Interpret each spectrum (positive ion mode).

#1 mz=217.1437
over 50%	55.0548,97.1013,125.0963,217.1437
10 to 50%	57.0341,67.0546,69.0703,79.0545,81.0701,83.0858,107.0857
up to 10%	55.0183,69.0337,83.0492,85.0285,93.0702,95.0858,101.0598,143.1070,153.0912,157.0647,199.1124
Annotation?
A weak lead: MG 8:0;O, C11H22O5, [M+H-H2O]+. Confidence 0.68. RT 2.5 min.
Peak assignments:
55.0183 C3H3O+ (loss of C8H18O3)
55.0548 C4H7+ (loss of C7H14O4)
57.0341 C3H5O+ (loss of C8H16O3)
67.0546 C5H7+ (loss of C6H14O4)
69.0337 C4H5O+ (loss of C7H16O3)
69.0703 C5H9+ (loss of C6H12O4)
79.0545 C6H7+ (loss of C5H14O4)
81.0701 C6H9+ (loss of C5H12O4)
83.0492 C5H7O+ (loss of C6H14O3)
83.0858 C6H11+ (loss of C5H10O4)
97.1013 C7H13+ (loss of C4H8O4)
107.0857 C8H11+ (loss of C3H10O4)
125.0963 C8H13O+ (loss of C3H8O3)
143.1070 C8H15O2+ (loss of C3H6O2)
153.0912 C9H13O2+ (loss of C2H8O2)
217.1437 C11H21O4+ (precursor)

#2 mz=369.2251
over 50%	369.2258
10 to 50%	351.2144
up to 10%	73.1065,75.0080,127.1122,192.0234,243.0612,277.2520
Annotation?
Tentative composition C18H34NaO6+. Confidence 0.74. RT 2.5 min.
Peak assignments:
75.0080 C2H3O3+
127.1122 C8H15O+
351.2144 C18H32NaO5+ (loss of H2O)
369.2258 C18H34NaO6+ (precursor)

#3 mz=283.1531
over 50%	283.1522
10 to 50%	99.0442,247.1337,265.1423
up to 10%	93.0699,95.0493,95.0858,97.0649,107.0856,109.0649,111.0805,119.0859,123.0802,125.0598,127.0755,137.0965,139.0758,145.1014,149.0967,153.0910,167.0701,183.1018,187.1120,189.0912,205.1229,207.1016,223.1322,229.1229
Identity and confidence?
Neutral losses: H2O to 265.1423, C2H4O2 to 223.1322. Small ions: 149.0967 C10H13O+, 145.1014 C11H13+, 139.0758 C8H11O2+, 137.0965 C9H13O+, 127.0755 C7H11O2+, 125.0598 C7H9O2+, 123.0802 C8H11O+, 119.0859 C9H11+, 111.0805 C7H11O+, 109.0649 C7H9O+, 107.0856 C8H11+, 99.0442 C5H7O2+, 97.0649 C6H9O+, 95.0858 C7H11+, 95.0493 C6H7O+, 93.0699 C7H9+. Formula: undetermined. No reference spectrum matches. RT 2.5 min.

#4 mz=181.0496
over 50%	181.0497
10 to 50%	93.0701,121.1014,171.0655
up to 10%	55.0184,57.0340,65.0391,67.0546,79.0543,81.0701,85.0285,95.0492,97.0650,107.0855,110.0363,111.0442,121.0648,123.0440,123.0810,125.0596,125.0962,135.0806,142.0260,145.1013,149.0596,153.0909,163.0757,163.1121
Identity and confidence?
Ion formula C9H9O4+; adduct and structure open. May be an in-source fragment. Confidence 1.00. RT 2.5 min.
Peak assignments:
55.0184 C3H3O+ (loss of C6H6O3)
57.0340 C3H5O+ (loss of C6H4O3)
65.0391 C5H5+ (loss of C4H4O4)
67.0546 C5H7+ (loss of C4H2O4)
79.0543 C6H7+ (loss of C3H2O4)
81.0701 C6H9+ (loss of C3O4)
85.0285 C4H5O2+ (loss of C5H4O2)
93.0701 C7H9+ (loss of C2O4)
95.0492 C6H7O+ (loss of C3H2O3)
97.0650 C6H9O+ (loss of C3O3)
110.0363 C6H6O2+•
111.0442 C6H7O2+ (loss of C3H2O2)
123.0440 C7H7O2+ (loss of C2H2O2)
125.0596 C7H9O2+ (loss of C2O2)
142.0260 C6H6O4+•
181.0497 C9H9O4+ (precursor)

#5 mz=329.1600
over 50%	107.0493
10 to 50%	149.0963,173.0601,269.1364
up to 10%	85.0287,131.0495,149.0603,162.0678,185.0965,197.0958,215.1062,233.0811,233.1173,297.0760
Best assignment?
[M+H]+ of C16H24O7; a weak lead is Rhododendrin, CC(CCc1ccc(O)cc1)OC1OC(CO)C(O)C(O)C1O or something close to it. Confidence 0.51. RT 2.5 min.
Peak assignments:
85.0287 C4H5O2+
107.0493 C7H7O+
149.0963 C10H13O+ (loss of C6H12O6)
173.0601 C11H9O2+ (loss of C5H16O5)
197.0958 C14H13O+ (loss of C2H12O6)
215.1062 C14H15O2+ (loss of C2H10O5)
233.0811 C13H13O4+ (loss of C3H12O3)
Possible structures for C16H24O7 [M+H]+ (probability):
Rhododendrin, CC(CCc1ccc(O)cc1)OC1OC(CO)C(O)C(O)C1O (0.38)
CC(O)CCc1ccc(OC2OC(CO)C(O)C(O)C2O)cc1 (0.06)
something else (0.56)

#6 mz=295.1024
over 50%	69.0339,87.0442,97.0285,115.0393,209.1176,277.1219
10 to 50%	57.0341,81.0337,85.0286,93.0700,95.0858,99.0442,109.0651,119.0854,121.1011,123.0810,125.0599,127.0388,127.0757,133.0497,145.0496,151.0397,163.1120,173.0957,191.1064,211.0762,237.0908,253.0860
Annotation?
Ion C11H19O9+, likely [M+H]+ of C11H18O9; structure open. Confidence 0.75. RT 2.5 min.
Peak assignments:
57.0341 C3H5O+
69.0339 C4H5O+
81.0337 C5H5O+
85.0286 C4H5O2+
87.0442 C4H7O2+
93.0700 C7H9+
95.0858 C7H11+
97.0285 C5H5O2+ (loss of C6H14O7)
99.0442 C5H7O2+ (loss of C6H12O7)
109.0651 C7H9O+ (loss of C4H10O8)
115.0393 C5H7O3+ (loss of C6H12O6)
119.0854 C9H11+ (loss of C2H8O9)
121.1011 C9H13+ (loss of C2H6O9)
123.0810 C8H11O+ (loss of C3H8O8)
125.0599 C7H9O2+ (loss of C4H10O7)
127.0388 C6H7O3+ (loss of C5H12O6)
127.0757 C7H11O2+ (loss of C4H8O7)
133.0497 C5H9O4+ (loss of C6H10O5)
145.0496 C6H9O4+ (loss of C5H10O5)
151.0397 C8H7O3+ (loss of C3H12O6)

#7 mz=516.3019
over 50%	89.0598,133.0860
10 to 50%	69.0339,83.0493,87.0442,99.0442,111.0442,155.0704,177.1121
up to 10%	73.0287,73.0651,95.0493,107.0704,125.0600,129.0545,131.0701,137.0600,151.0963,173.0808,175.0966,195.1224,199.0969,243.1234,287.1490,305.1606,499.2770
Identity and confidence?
Tentative composition C22H46NO12+. Confidence 0.69. RT 2.6 min.
Peak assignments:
69.0339 C4H5O+
73.0287 C3H5O2+
83.0493 C5H7O+
87.0442 C4H7O2+
89.0598 C4H9O2+
99.0442 C5H7O2+
111.0442 C6H7O2+
125.0600 C7H9O2+
129.0545 C6H9O3+
131.0701 C6H11O3+
133.0860 C6H13O3+
151.0963 C6H15O4+
155.0704 C8H11O3+
173.0808 C8H13O4+
177.1121 C8H17O4+
195.1224 C8H19O5+
243.1234 C12H19O5+
499.2770 C22H43O12+ (loss of NH3)
Possible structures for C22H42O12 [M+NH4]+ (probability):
OCCOCCOCCOCCOC1COC2C(OCCOCCOCCOCCO)COC12 (0.28)
O=C(CCCCC(=O)OCCOCCOCCOCCO)OCCOCCOCCOCCO (0.06)
OCCOCCOCCOCCOCCOC1COC2C(OCCOCCOCCO)COC12 (in silico) (0.03)
something else (0.63)

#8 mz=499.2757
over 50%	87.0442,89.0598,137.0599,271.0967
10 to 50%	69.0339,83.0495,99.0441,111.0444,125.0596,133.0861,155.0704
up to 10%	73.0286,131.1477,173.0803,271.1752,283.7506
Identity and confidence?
Ion C22H43O12+, likely [M+H]+ of C22H42O12; structure open. Confidence 0.86. RT 2.6 min.
Peak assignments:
69.0339 C4H5O+
73.0286 C3H5O2+
83.0495 C5H7O+
87.0442 C4H7O2+
89.0598 C4H9O2+
99.0441 C5H7O2+
111.0444 C6H7O2+
125.0596 C7H9O2+
133.0861 C6H13O3+
137.0599 C8H9O2+
155.0704 C8H11O3+
173.0803 C8H13O4+
271.0967 C16H15O4+
Possible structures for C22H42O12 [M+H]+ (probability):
OCCOCCOCCOCCOC1COC2C(OCCOCCOCCOCCO)COC12 (0.41)
O=C(CCCCC(=O)OCCOCCOCCOCCO)OCCOCCOCCOCCO (0.09)
something else (0.50)

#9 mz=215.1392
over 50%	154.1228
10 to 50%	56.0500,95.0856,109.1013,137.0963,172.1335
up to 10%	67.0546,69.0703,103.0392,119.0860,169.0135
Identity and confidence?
Likely Dethiobiotin, CC1NC(=O)NC1CCCCCC(=O)O (C10H18N2O3, [M+H]+). Confidence 0.77. RT 2.6 min.
Peak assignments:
56.0500 C3H6N+ (loss of C7H13NO3)
67.0546 C5H7+ (loss of C5H12N2O3)
69.0703 C5H9+ (loss of C5H10N2O3)
95.0856 C7H11+ (loss of C3H8N2O3)
109.1013 C8H13+ (loss of C2H6N2O3)
119.0860 C9H11+ (loss of CH8N2O3)
137.0963 C9H13O+ (loss of CH6N2O2)
154.1228 C9H16NO+ (loss of CH3NO2)
172.1335 C9H18NO2+ (loss of HNCO)
Possible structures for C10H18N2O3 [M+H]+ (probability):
Dethiobiotin, CC1NC(=O)NC1CCCCCC(=O)O (0.77)
something else (0.23)

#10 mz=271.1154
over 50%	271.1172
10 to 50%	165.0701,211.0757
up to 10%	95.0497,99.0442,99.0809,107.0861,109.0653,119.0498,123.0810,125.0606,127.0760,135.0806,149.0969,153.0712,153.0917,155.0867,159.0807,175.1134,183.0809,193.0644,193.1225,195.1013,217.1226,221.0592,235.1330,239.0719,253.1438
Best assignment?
Small ions: 135.0806 C9H11O+, 127.0760 C7H11O2+, 109.0653 C7H9O+, 107.0861 C8H11+, 99.0809 C6H11O+, 99.0442 C5H7O2+, 95.0497 C6H7O+. Formula: undetermined. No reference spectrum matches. RT 2.6 min.

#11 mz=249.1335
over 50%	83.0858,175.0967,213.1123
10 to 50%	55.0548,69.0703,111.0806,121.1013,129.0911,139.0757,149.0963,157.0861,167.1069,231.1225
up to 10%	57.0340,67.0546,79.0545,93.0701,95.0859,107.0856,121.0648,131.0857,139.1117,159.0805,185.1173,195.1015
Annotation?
A weak lead: MG 8:1;O2, C11H20O6, [M+H]+. Confidence 0.57. RT 2.6 min.
Peak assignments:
55.0548 C4H7+ (loss of C7H14O6)
67.0546 C5H7+ (loss of C6H14O6)
69.0703 C5H9+ (loss of C6H12O6)
79.0545 C6H7+ (loss of C5H14O6)
83.0858 C6H11+ (loss of C5H10O6)
93.0701 C7H9+ (loss of C4H12O6)
95.0859 C7H11+ (loss of C4H10O6)
107.0856 C8H11+ (loss of C3H10O6)
111.0806 C7H11O+ (loss of C4H10O5)
121.0648 C8H9O+ (loss of C3H12O5)
121.1013 C9H13+ (loss of C2H8O6)
129.0911 C7H13O2+ (loss of C4H8O4)
131.0857 C10H11+ (loss of CH10O6)
139.0757 C8H11O2+ (loss of C3H10O4)
149.0963 C10H13O+ (loss of CH8O5)
157.0861 C8H13O3+ (loss of C3H8O3)
159.0805 C11H11O+ (loss of H10O5)
167.1069 C10H15O2+ (loss of CH6O4)
175.0967 C8H15O4+ (loss of C3H6O2)
185.1173 C10H17O3+ (loss of CH2O2 + H2O)
213.1123 C11H17O4+ (loss of 2 H2O)
231.1225 C11H19O5+ (loss of H2O)

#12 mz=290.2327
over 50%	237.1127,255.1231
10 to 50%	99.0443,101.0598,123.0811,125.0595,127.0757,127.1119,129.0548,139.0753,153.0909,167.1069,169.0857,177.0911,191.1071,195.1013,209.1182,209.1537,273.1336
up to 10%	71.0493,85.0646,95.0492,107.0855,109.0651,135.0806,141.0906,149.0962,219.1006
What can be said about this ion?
Ion formula C15H32NO4+; adduct and structure open. A better scan would help confirm this. Much of the strong signal is not assigned to this ion. RT 2.6 min.

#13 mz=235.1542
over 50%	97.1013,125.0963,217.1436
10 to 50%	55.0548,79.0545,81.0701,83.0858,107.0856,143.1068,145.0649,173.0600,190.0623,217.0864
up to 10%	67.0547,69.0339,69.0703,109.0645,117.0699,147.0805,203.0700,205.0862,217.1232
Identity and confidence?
A weak lead: MG 8:0;O, C11H22O5, [M+H]+. Confidence 0.85. RT 2.6 min.
Peak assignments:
55.0548 C4H7+ (loss of C7H16O5)
67.0547 C5H7+ (loss of C6H16O5)
69.0339 C4H5O+ (loss of C7H18O4)
69.0703 C5H9+ (loss of C6H14O5)
79.0545 C6H7+ (loss of C5H16O5)
81.0701 C6H9+ (loss of C5H14O5)
83.0858 C6H11+ (loss of C5H12O5)
97.1013 C7H13+ (loss of C4H10O5)
107.0856 C8H11+ (loss of C3H12O5)
117.0699 C9H9+ (loss of C2H14O5)
125.0963 C8H13O+ (loss of C3H10O4)
143.1068 C8H15O2+ (loss of C3H8O3)
217.1436 C11H21O4+ (loss of H2O)

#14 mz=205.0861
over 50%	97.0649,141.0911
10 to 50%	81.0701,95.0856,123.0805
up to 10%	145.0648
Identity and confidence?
Ion formula C12H13O3+; adduct and structure open. RT 2.6 min.

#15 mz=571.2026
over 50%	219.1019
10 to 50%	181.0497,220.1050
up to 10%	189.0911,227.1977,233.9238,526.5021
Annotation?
Ion C26H35O14+, likely [M+H]+ of C26H34O14; structure open. Confidence 0.85. RT 2.6 min.
Peak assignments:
181.0497 C9H9O4+
189.0911 C12H13O2+
219.1019 C13H15O3+

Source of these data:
Organism: Homo sapiens
Instrument: Q Exactive
Sample metadata: material: skin swab
Dataset: Pharm vs Control Skin study
